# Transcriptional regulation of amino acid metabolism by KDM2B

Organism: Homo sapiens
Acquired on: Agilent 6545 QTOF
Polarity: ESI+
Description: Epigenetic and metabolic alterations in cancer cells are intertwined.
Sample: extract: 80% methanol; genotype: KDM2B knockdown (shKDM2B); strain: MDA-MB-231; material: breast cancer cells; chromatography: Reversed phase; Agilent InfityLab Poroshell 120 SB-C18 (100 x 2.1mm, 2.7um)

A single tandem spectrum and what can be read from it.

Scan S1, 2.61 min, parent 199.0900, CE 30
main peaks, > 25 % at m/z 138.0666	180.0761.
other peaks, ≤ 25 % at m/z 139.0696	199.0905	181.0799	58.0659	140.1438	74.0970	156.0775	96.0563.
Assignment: Ion C8H12N3O3+, likely [M+H]+ of C8H11N3O3; structure open. The selected precursor is its M+1 isotope peak.
